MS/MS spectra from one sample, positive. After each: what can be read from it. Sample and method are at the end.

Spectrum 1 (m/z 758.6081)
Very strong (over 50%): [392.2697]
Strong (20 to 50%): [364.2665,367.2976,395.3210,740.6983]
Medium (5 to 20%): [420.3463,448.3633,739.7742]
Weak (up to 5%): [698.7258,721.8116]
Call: Likely the lipid PE 38:0 (C43H86NO8P, [M+H-H2O]+). RT = 24.4 min.
Fragment ions: 395.3210 C27H41NO+•; 367.2976 C19H44O4P+

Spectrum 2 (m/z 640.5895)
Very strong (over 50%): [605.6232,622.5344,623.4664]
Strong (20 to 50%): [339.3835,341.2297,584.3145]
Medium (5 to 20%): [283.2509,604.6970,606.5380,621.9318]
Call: Tentative composition C39H78NO5+. Some main peaks are unassigned, so the spectrum may be mixed. RT = 24.5 min

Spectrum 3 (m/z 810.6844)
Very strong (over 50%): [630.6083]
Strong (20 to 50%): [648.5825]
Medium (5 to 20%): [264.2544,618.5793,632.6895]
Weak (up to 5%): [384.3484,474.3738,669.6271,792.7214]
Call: Tentative composition C48H92NO8+. A better scan would help confirm this. RT = 24.4 min

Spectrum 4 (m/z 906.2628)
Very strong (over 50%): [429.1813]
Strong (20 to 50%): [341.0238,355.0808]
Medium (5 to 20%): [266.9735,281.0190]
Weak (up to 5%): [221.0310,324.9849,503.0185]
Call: Likely siloxane background ion. A better scan would help confirm this. RT = 24.3 min

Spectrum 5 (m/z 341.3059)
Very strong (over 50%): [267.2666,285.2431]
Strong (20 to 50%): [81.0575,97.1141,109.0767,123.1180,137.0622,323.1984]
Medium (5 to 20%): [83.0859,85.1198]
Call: Tentative composition C21H41O3+. RT = 24.5 min

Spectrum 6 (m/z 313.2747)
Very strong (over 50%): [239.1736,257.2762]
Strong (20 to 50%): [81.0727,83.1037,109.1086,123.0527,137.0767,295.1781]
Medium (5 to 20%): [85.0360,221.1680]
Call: Tentative composition C19H37O3+. A better scan would help confirm this. Some main peaks are unassigned, so the spectrum may be mixed. RT = 24.5 min

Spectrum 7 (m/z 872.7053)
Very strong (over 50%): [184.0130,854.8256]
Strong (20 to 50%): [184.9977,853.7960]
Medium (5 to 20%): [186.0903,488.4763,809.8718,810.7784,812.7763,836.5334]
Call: Tentative composition C50H97NO8P+. The selected precursor is its M+2 isotope peak. RT = 24.4 min

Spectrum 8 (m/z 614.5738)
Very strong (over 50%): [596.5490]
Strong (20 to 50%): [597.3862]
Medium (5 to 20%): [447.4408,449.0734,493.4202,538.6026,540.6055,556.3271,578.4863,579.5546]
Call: Tentative composition C37H76NO5+. A better scan would help confirm this. RT = 24.4 min

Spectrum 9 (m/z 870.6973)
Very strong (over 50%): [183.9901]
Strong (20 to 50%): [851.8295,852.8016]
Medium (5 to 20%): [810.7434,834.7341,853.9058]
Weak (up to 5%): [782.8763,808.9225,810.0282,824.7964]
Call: Tentative composition C50H97NO8P+. A better scan would help confirm this. Some main peaks are unassigned, so the spectrum may be mixed. RT = 24.5 min

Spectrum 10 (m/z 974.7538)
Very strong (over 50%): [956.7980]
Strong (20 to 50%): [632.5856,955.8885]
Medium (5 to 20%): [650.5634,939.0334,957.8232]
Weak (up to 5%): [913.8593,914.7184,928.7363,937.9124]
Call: Tentative composition C54H104NO13+. A better scan would help confirm this. Some main peaks are unassigned, so the spectrum may be mixed. RT = 24.3 min

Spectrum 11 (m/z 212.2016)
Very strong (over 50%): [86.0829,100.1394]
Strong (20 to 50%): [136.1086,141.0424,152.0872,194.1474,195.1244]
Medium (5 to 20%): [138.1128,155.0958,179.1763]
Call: Tentative composition C13H26NO+. Some main peaks are unassigned, so the spectrum may be mixed. RT = 24.3 min

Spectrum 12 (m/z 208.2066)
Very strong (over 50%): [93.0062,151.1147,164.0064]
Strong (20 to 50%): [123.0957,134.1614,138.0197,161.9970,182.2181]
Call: Tentative composition C14H26N+. Some main peaks are unassigned, so the spectrum may be mixed. RT = 24.5 min

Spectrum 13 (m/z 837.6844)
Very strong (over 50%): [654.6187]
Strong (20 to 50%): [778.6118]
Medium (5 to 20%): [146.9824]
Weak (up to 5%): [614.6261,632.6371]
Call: Likely the lipid SM 42:1;O2 (C47H95N2O6P, [M+Na]+). RT = 24.5 min.
Fragment ions: 778.6118 C44H86NNaO6P+ (C3H9N lost); 146.9824 C2H5NaO4P+

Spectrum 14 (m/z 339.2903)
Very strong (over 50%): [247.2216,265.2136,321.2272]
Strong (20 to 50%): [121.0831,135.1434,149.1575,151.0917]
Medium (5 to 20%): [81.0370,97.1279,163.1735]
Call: Composition C21H39O3+; not identified further. A better scan would help confirm this. Some main peaks are unassigned, so the spectrum may be mixed. RT = 24.5 min

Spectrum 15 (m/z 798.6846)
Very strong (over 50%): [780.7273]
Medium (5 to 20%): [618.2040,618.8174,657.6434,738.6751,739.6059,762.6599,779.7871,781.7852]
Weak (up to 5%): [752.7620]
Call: Tentative composition C47H92NO8+. A better scan would help confirm this. RT = 24.2 min

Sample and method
Sample origin: Homo sapiens
Acquired on: LTQ Orbitrap Velos
Preparation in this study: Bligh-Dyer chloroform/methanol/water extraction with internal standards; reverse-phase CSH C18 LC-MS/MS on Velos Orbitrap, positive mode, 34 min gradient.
Strain: HEK293T-ACE2
Time: 24 h
Material: cells
Treatment: SARS-CoV-2 infection (USA-WA1/2020)
Study: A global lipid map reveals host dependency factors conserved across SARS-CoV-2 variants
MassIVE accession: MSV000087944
